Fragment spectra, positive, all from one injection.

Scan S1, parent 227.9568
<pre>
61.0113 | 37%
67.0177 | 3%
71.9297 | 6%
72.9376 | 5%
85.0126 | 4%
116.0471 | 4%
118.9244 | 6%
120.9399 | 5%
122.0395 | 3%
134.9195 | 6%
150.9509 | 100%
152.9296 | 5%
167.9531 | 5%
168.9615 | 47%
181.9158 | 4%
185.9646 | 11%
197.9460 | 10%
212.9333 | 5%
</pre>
Likely inorganic or metal-containing ion. RT = 0.5 min

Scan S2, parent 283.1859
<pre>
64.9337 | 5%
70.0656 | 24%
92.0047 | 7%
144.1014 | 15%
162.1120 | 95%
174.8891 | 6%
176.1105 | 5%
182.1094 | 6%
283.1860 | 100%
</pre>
[M+H]+ of C11H26N2O6, probably Bis-tris propane, OCC(CO)(CO)NCCCNC(CO)(CO)CO. RT = 0.5 min.
Chance of each structure for C11H26N2O6 [M+H]+: Bis-tris propane, OCC(CO)(CO)NCCCNC(CO)(CO)CO: 72%; not listed: 28%
Peak formulas, by exact mass: m/z 283.1860 C11H27N2O6+ (precursor); m/z 162.1120 C7H16NO3+ (piece *CCCNC(CO)(CO)CO); m/z 144.1014 C7H14NO2+; m/z 70.0656 C4H8N+

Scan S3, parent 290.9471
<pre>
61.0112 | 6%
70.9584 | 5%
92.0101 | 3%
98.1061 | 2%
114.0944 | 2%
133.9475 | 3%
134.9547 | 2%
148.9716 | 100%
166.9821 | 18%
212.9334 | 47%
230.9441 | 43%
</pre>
Likely inorganic or metal-containing ion. RT = 0.5 min

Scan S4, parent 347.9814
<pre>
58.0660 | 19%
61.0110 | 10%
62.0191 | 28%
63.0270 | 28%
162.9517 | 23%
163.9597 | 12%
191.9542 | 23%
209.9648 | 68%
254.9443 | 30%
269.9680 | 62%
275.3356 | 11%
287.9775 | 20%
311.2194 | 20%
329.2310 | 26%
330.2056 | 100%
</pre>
Likely inorganic or metal-containing ion. A better scan would help confirm this. RT = 0.5 min

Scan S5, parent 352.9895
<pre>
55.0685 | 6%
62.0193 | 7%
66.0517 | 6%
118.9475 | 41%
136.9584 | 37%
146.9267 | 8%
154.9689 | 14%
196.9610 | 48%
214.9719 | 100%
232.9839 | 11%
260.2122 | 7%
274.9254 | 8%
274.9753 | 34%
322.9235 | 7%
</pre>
Likely inorganic or metal-containing ion. RT = 0.5 min

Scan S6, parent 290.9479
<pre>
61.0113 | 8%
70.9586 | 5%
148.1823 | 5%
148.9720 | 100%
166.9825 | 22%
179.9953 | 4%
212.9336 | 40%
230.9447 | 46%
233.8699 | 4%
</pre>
Likely inorganic or metal-containing ion. RT = 0.5 min

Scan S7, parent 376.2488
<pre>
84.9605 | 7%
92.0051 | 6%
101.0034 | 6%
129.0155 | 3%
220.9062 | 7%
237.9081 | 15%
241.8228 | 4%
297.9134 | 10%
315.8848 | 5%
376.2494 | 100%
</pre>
Ion formula probably C22H34NO4+. RT = 0.5 min

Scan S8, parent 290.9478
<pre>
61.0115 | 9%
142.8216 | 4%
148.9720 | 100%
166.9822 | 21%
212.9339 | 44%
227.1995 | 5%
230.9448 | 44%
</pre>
Likely inorganic or metal-containing ion. RT = 0.6 min

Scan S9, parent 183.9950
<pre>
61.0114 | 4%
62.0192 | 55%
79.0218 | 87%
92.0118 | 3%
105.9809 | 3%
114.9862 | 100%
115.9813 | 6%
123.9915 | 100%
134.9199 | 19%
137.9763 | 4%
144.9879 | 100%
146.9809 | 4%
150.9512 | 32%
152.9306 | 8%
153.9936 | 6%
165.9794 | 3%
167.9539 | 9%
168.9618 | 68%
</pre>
Likely inorganic or metal-containing ion. RT = 0.6 min

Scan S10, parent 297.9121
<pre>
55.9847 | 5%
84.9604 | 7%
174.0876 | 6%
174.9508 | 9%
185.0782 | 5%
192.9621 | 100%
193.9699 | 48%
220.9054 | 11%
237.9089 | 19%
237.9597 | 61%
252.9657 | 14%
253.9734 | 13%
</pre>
Likely inorganic or metal-containing ion. RT = 0.6 min

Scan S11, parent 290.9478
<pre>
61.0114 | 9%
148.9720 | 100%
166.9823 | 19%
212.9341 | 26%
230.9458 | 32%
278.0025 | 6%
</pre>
Likely inorganic or metal-containing ion. RT = 0.6 min

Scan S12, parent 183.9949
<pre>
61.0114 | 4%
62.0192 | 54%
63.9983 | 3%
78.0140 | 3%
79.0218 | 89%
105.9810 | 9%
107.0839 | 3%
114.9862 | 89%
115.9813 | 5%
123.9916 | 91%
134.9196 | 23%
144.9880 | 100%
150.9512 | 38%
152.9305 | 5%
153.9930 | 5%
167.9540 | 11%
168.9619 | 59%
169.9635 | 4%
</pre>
Likely inorganic or metal-containing ion. RT = 0.7 min

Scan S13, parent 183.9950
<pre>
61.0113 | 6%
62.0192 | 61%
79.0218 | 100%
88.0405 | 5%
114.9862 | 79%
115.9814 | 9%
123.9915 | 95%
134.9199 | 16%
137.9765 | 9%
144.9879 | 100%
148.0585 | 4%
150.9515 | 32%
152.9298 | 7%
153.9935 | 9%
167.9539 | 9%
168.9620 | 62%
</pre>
Likely inorganic or metal-containing ion. RT = 0.7 min

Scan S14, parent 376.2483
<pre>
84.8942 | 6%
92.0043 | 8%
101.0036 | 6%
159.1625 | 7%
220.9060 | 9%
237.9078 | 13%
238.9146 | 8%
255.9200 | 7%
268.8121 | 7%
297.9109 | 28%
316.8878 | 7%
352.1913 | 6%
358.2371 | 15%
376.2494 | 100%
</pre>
Ion formula probably C22H34NO4+. RT = 0.7 min

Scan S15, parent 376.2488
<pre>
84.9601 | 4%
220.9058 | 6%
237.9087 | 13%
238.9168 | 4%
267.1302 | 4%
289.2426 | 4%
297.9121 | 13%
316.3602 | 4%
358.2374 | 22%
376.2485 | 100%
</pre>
C22H34NO4+; most likely C22H33NO4 as [M+H]+. No structure assigned. RT = 0.7 min

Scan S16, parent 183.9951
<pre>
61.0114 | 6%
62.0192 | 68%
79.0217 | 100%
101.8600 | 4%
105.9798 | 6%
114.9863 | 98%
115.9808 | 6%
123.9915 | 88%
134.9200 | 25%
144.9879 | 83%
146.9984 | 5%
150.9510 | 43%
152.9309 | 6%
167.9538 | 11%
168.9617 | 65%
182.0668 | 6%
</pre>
Likely inorganic or metal-containing ion. RT = 0.7 min

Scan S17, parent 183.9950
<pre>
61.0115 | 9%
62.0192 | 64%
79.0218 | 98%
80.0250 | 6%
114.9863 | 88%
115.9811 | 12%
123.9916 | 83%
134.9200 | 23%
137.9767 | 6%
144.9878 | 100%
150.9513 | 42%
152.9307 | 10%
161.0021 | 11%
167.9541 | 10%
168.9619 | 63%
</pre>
Likely inorganic or metal-containing ion. RT = 0.8 min

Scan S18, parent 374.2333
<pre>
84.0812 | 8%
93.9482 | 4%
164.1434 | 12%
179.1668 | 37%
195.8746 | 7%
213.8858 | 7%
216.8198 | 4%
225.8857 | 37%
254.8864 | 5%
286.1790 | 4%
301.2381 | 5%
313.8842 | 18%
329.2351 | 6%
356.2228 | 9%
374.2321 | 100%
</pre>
Ion formula probably C22H32NO4+. A better scan would help confirm this. RT = 0.8 min.
Peak formulas, by exact mass: m/z 374.2321 C22H32NO4+ (precursor); m/z 356.2228 C22H30NO3+ loss of H2O; m/z 329.2351 C21H31NO2+•; m/z 301.2381 C20H31NO+•; m/z 286.1790 C18H24NO2+ loss of C4H8O2; m/z 164.1434 C11H18N+; m/z 84.0812 C5H10N+

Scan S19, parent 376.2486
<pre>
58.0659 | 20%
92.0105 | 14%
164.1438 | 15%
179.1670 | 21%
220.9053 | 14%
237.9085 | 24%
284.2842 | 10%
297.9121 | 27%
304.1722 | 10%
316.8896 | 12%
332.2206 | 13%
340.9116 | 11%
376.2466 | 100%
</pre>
Ion formula C22H34NO4+; adduct and structure open. A better scan would help confirm this. RT = 0.9 min

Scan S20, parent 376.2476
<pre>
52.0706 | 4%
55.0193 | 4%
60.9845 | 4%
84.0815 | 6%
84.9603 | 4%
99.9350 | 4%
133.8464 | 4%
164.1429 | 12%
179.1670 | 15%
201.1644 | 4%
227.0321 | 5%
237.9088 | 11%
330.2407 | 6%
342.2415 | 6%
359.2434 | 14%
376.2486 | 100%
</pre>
Ion formula probably C22H34NO4+. RT = 0.9 min.
Peak formulas, by exact mass: m/z 376.2486 C22H34NO4+ (precursor); m/z 359.2434 C22H33NO3+•; m/z 330.2407 C21H32NO2+ loss of CH2O2; m/z 201.1644 C15H21+; m/z 164.1429 C11H18N+; m/z 84.0815 C5H10N+

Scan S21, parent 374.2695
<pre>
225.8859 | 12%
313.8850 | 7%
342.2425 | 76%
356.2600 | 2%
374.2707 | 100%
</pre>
Ion formula probably C23H36NO3+. RT = 1.1 min.
Chance of each structure for C23H35NO3 [M+H]+: Lepedine, C=C1C2CCC3(C1O)C1CC4C5(C)CCC(OC)C4(C1N(CC)C5)C3C2O: 11%; not listed: 89%
Peak formulas, by exact mass: m/z 374.2707 C23H36NO3+ (precursor); m/z 342.2425 C22H32NO2+ loss of CH4O

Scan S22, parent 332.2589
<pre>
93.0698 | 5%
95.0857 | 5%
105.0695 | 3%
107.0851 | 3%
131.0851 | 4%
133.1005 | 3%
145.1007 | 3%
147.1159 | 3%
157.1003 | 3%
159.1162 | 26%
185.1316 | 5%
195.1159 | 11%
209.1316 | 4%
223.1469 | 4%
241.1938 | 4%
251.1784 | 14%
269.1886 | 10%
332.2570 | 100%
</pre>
Ion formula probably C21H34NO2+. RT = 1.1 min.
Peak formulas, by exact mass: m/z 332.2570 C21H34NO2+ (precursor); m/z 269.1886 C19H25O+ loss of C2H9NO; m/z 251.1784 C19H23+ loss of C2H11NO2; m/z 241.1938 C18H25+ loss of C3H9NO2; m/z 185.1316 C14H17+; m/z 159.1162 C12H15+; m/z 157.1003 C12H13+; m/z 147.1159 C11H15+; m/z 145.1007 C11H13+; m/z 133.1005 C10H13+; m/z 131.0851 C10H11+; m/z 107.0851 C8H11+; m/z 105.0695 C8H9+; m/z 95.0857 C7H11+; m/z 93.0698 C7H9+

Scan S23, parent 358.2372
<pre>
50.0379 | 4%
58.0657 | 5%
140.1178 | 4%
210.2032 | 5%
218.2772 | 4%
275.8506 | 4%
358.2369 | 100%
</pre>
Ion formula probably C22H32NO3+. A better scan would help confirm this. RT = 1.3 min

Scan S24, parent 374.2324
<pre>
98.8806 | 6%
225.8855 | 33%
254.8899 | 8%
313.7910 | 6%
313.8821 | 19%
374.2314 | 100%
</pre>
Ion formula probably C22H32NO4+. RT = 1.3 min

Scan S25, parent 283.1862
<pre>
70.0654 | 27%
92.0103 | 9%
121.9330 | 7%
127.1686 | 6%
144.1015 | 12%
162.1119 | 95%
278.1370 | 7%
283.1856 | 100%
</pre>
[M+H]+ of C11H26N2O6, probably Bis-tris propane, OCC(CO)(CO)NCCCNC(CO)(CO)CO. RT = 1.3 min.
Chance of each structure for C11H26N2O6 [M+H]+: Bis-tris propane, OCC(CO)(CO)NCCCNC(CO)(CO)CO: 72%; not listed: 28%
Peak formulas, by exact mass: m/z 283.1856 C11H27N2O6+ (precursor); m/z 162.1119 C7H16NO3+ (piece *CCCNC(CO)(CO)CO); m/z 144.1015 C7H14NO2+; m/z 70.0654 C4H8N+

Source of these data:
MS platform: LTQ Orbitrap
Preparation in this study: Pure compounds analysed by LC-MS/MS on an LTQ Orbitrap in positive ion mode.
Study design: A set of pure natural compounds isolated from various plant species by a company, run as standards for MS/MS spectral library building. No experimental comparison is designed.
Sample: run type: standard; method: LTQ Orbitrap, positive mode; material: pure plant-isolated natural compound
Project: MSMS-Chooser-[PF078-Stds-01]
